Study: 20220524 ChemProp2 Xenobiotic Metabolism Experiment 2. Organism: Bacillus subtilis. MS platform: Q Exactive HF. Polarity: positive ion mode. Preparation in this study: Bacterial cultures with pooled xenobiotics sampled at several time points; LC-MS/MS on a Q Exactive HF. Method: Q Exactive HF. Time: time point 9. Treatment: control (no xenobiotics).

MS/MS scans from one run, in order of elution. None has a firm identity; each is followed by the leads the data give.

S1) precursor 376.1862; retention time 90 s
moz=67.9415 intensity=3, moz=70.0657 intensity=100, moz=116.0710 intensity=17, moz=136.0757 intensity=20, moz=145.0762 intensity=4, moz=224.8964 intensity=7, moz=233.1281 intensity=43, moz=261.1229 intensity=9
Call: [M+H]+ of C19H25N3O5; a weak lead is Pro-Tyr-Pro, O=C(NC(Cc1ccc(O)cc1)C(=O)N1CCCC1C(=O)O)C1CCCN1 or something close to it. Confidence 0.68.
Annotated peaks: m/z 261.1229 C14H17N2O3+; m/z 233.1281 C13H17N2O2+; m/z 136.0757 C8H10NO+; m/z 116.0710 C5H10NO2+; m/z 70.0657 C4H8N+
Chance of each structure for C19H25N3O5 [M+H]+: Pro-Tyr-Pro, O=C(NC(Cc1ccc(O)cc1)C(=O)N1CCCC1C(=O)O)C1CCCN1 (0.68); Tyr-Pro-Pro, NC(Cc1ccc(O)cc1)C(=O)N1CCCC1C(=O)N1CCCC1C(=O)O (0.03); none of these (0.29)

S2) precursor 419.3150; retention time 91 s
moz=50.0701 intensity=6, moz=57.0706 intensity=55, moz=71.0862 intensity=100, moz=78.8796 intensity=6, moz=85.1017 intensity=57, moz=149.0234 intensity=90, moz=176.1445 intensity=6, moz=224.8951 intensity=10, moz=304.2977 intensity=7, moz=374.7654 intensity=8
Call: Likely formula C26H42O4 ([M+H]+, ion C26H43O4+). Confidence 0.96.
Annotated peaks: m/z 149.0234 C8H5O3+; m/z 85.1017 C6H13+; m/z 71.0862 C5H11+; m/z 57.0706 C4H9+
Chance of each structure for C26H42O4 [M+H]+: Diisononyl phthalate, CC(C)CCCCCCOC(=O)c1ccccc1C(=O)OCCCCCCC(C)C (0.30); Bis(3,5,5-trimethylhexyl) phthalate, CC(CCOC(=O)c1ccccc1C(=O)OCCC(C)CC(C)(C)C)CC(C)(C)C (0.05); bis(2,4-dimethylheptyl) benzene-1,2-dicarboxylate, CCCC(C)CC(C)COC(=O)c1ccccc1C(=O)OCC(C)CC(C)CCC (0.03); none of these (0.62)

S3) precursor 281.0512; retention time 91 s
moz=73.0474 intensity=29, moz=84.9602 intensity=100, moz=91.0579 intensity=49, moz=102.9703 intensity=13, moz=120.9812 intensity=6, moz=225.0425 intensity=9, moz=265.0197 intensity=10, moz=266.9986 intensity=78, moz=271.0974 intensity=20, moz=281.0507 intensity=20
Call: Likely siloxane background ion. Confidence 0.95.

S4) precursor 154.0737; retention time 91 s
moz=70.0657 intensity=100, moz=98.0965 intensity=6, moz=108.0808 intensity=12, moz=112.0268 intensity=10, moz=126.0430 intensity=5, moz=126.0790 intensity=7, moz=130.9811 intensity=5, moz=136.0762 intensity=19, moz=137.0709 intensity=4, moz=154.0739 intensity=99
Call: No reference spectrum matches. No confident formula. By mass alone: 108.0808 C7H10N+.

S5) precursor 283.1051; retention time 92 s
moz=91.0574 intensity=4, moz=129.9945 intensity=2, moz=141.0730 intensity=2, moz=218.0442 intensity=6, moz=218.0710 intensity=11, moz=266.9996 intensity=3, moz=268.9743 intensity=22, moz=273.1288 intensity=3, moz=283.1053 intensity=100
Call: Composition C14H16N2NaO3+; not identified further. Another ion of the same compound would help confirm this.

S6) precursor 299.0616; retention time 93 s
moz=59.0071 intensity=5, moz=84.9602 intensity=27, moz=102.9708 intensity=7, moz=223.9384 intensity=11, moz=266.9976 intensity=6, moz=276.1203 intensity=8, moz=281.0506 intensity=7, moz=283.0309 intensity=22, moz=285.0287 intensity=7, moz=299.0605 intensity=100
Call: Likely metal adduct ion. This scan alone may not settle the call. Confidence 0.73.

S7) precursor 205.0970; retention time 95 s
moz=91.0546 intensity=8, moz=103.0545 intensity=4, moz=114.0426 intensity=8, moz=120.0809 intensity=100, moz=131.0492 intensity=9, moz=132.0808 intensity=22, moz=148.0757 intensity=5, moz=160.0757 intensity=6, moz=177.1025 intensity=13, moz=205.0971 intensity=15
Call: [M+H]+ of C11H12N2O2; a weak lead is O=C1CNC(=O)C(Cc2ccccc2)N1 or something close to it. Likely class: Carboxylic acids and derivatives. Confidence 0.58.
Annotated peaks: m/z 205.0971 C11H13N2O2+ (precursor); m/z 177.1025 C10H13N2O+ loss of CO; m/z 160.0757 C10H10NO+ loss of CH3NO; m/z 148.0757 C9H10NO+ loss of C2H3NO; m/z 132.0808 C9H10N+ loss of C2H3NO2; m/z 131.0492 C9H7O+ loss of C2H6N2O; m/z 120.0809 C8H10N+ loss of C3H3NO2; m/z 91.0546 C7H7+
Chance of each structure for C11H12N2O2 [M+H]+: O=C1CNC(=O)C(Cc2ccccc2)N1 (0.58); none of these (0.42)

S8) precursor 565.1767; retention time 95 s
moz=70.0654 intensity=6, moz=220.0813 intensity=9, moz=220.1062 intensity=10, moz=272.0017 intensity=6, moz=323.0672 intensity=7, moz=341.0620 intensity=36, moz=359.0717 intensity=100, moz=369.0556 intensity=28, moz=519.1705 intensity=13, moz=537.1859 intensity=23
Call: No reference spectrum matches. Tentative formulas, best first: C27H34ClN2O7S+ (score 0.12, explains 80%). By mass alone: 70.0654 C4H8N+.

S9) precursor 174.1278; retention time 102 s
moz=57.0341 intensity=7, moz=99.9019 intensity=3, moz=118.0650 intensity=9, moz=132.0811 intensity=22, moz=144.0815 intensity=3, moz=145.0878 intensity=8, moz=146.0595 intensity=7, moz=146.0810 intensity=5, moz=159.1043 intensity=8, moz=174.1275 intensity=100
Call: Likely 2,2,4-Trimethyl-1,2-dihydroquinoline, CC1=CC(C)(C)Nc2ccccc21 (C12H15N, [M+H]+). Confidence 0.77.
Annotated peaks: m/z 174.1275 C12H16N+ (precursor); m/z 159.1043 C11H13N+•; m/z 145.0878 C10H11N+•; m/z 144.0815 C10H10N+ loss of C2H6; m/z 132.0811 C9H10N+ loss of C3H6; m/z 118.0650 C8H8N+ loss of C4H8
Chance of each structure for C12H15N [M+H]+: 2,2,4-Trimethyl-1,2-dihydroquinoline, CC1=CC(C)(C)Nc2ccccc21 (0.77); none of these (0.23)

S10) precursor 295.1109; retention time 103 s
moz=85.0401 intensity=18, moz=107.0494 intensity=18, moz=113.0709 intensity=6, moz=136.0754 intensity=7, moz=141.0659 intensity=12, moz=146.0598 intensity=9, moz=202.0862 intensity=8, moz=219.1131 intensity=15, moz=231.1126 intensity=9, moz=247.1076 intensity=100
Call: [M+H]+ of C14H18N2O3S; probably CSCCC1NC(=O)C(Cc2ccc(O)cc2)NC1=O or a near isomer. Confidence 0.76.
Annotated peaks: m/z 247.1076 C13H15N2O3+ loss of CH4S; m/z 231.1126 C13H15N2O2+ loss of CH4OS; m/z 219.1131 C12H15N2O2+ loss of C2H4OS; m/z 202.0862 C12H12NO2+ loss of C2H7NOS; m/z 146.0598 C9H8NO+; m/z 141.0659 C6H9N2O2+; m/z 136.0754 C8H10NO+; m/z 113.0709 C5H9N2O+; m/z 107.0494 C7H7O+; m/z 85.0401 C3H5N2O+
Chance of each structure for C14H18N2O3S [M+H]+: CSCCC1NC(=O)C(Cc2ccc(O)cc2)NC1=O (0.76); none of these (0.24)

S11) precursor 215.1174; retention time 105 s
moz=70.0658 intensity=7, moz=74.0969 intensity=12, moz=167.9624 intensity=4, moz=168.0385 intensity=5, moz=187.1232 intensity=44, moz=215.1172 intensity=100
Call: Best ion formula, uncertain: C13H15N2O+. This scan alone may not settle the call. Confidence 0.81.
Annotated peaks: m/z 215.1172 C13H15N2O+ (precursor); m/z 187.1232 C12H15N2+ loss of CO; m/z 70.0658 C4H8N+

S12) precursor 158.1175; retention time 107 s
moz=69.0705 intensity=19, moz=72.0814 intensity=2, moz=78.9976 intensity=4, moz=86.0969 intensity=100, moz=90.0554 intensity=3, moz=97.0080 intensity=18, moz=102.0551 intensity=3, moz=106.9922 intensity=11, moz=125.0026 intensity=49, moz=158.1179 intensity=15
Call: Likely formula C8H15NO2 ([M+H]+, ion C8H16NO2+). Confidence 0.89.
Annotated peaks: m/z 158.1179 C8H16NO2+ (precursor); m/z 86.0969 C5H12N+ loss of C3H4O2; m/z 69.0705 C5H9+ loss of C3H7NO2

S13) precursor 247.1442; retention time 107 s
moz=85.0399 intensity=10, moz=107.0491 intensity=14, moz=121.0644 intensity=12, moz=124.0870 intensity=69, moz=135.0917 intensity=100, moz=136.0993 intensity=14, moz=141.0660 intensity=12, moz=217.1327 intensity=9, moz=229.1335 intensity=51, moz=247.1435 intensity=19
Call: Best ion formula, uncertain: C14H19N2O2+. Confidence 0.83.
Annotated peaks: m/z 247.1435 C14H19N2O2+ (precursor); m/z 229.1335 C14H17N2O+ loss of H2O; m/z 141.0660 C6H9N2O2+; m/z 136.0993 C8H12N2+•; m/z 135.0917 C8H11N2+; m/z 121.0644 C8H9O+; m/z 107.0491 C7H7O+; m/z 85.0399 C3H5N2O+

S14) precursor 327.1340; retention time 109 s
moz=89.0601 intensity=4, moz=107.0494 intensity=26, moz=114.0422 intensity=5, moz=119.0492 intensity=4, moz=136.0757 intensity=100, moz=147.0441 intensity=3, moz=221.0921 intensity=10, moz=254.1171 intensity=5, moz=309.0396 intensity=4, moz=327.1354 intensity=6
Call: [M+H]+ of C18H18N2O4; probably O=C1NC(Cc2ccc(O)cc2)C(=O)NC1Cc1ccc(O)cc1 or a near isomer. Confidence 0.78.
Annotated peaks: m/z 327.1354 C18H19N2O4+ (precursor); m/z 254.1171 C16H16NO2+ loss of C2H3NO2; m/z 221.0921 C11H13N2O3+; m/z 136.0757 C8H10NO+; m/z 119.0492 C8H7O+; m/z 107.0494 C7H7O+
Chance of each structure for C18H18N2O4 [M+H]+: O=C1NC(Cc2ccc(O)cc2)C(=O)NC1Cc1ccc(O)cc1 (0.78); none of these (0.22)

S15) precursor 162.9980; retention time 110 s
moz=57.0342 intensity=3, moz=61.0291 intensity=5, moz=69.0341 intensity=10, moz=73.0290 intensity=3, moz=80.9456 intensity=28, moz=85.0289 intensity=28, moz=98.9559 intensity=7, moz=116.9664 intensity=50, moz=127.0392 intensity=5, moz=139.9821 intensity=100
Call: Likely inorganic or metal-containing ion. This scan alone may not settle the call. Confidence 0.78.
